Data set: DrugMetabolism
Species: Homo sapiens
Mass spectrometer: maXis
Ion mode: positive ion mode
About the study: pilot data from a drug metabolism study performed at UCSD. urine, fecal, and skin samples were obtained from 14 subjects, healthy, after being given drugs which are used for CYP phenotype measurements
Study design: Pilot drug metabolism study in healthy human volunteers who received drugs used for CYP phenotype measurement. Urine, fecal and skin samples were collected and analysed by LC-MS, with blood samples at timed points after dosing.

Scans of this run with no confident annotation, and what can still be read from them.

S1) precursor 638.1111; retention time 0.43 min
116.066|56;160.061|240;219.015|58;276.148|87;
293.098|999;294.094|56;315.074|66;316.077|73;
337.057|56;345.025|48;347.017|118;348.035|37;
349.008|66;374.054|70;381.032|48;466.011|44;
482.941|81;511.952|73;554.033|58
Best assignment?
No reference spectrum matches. Candidate ion formulas, none certain: C30H24NO15+ 0.14.

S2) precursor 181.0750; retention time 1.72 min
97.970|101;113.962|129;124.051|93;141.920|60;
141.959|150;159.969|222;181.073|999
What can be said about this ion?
Likely inorganic or metal-containing ion.

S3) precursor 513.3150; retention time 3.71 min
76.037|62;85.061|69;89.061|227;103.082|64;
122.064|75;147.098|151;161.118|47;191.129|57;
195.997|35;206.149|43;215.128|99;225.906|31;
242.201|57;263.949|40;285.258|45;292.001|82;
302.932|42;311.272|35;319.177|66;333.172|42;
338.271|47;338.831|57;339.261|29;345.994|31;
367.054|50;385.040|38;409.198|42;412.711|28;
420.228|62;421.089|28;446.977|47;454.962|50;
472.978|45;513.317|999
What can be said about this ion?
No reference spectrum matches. No formula scored well. Small ions: 89.061 C4H9O2+, 76.037 C2H6NO2+. Commonly read as 89.061 (polyethylene glycol unit), though other structures fit.

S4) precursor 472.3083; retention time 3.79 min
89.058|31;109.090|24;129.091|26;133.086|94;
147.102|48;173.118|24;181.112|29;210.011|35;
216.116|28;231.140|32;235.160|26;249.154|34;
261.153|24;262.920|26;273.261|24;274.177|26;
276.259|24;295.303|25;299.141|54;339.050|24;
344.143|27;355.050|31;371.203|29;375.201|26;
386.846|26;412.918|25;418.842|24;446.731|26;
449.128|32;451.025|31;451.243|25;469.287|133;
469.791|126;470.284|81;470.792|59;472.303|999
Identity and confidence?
Best ion formula, uncertain: C26H43NNaO5+. Another ion of the same compound would help confirm this.

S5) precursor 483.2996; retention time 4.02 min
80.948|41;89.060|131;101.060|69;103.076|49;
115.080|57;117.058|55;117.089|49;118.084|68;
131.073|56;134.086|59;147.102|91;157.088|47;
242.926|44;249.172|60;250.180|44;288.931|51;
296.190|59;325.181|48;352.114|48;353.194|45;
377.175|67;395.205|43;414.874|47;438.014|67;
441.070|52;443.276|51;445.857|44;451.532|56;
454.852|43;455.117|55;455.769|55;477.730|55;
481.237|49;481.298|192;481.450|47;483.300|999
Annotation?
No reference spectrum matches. No formula scored well. Small ions: 118.084 C5H12NO2+, 103.076 C5H11O2+, 89.060 C4H9O2+. Commonly read as 89.060 (polyethylene glycol unit), though other structures fit.

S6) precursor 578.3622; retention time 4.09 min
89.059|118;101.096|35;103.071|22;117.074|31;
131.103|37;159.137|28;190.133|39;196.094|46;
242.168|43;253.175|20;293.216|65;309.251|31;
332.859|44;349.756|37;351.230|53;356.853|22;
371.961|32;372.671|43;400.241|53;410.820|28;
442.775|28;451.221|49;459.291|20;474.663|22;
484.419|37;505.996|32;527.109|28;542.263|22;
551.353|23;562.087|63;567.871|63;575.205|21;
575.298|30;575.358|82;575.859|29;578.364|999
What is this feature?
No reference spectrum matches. No formula scored well. Mass differences fit HCN to 551.353. Small ions: 89.059 C4H9O2+. Commonly read as 89.059 (polyethylene glycol unit), though other structures fit.

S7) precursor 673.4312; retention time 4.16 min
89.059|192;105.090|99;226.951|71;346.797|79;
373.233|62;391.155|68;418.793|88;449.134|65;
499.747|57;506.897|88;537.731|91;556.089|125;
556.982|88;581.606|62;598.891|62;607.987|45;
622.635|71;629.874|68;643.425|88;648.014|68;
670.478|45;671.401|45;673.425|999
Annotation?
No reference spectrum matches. No formula scored well. Small ions: 105.090 C5H13O2+, 89.059 C4H9O2+. Commonly read as 89.059 (polyethylene glycol unit), though other structures fit.

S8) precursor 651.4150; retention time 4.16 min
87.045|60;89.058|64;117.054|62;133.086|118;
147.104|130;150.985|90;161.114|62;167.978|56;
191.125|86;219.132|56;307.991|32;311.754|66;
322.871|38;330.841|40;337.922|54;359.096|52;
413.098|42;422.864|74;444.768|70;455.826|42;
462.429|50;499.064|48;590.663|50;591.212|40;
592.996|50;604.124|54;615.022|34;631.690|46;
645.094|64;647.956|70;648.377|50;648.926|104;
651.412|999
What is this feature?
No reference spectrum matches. No formula scored well. Small ions: 89.058 C4H9O2+, 87.045 C4H7O2+. Commonly read as 89.058 (polyethylene glycol unit), though other structures fit.

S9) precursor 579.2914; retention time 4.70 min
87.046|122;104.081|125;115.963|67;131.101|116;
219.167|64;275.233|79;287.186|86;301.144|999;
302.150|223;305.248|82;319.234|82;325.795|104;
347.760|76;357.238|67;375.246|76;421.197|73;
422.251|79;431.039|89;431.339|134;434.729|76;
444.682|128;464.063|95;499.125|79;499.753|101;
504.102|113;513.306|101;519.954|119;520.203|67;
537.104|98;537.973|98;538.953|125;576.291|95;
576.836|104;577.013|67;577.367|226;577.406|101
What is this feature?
Best ion formula, uncertain: C32H44NaO8+. This scan alone may not settle the call. Much of the strong signal is not assigned to this ion.

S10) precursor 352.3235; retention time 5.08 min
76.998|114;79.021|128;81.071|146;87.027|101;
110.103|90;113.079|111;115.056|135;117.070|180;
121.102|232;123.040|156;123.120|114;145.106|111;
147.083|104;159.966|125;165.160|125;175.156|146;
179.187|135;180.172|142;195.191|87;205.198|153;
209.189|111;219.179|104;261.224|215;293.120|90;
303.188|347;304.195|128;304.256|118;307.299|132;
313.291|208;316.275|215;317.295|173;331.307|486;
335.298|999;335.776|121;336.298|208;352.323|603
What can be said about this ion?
Composition C22H42NO2+; not identified further. This scan alone may not settle the call. Much of the strong signal is not assigned to this ion.
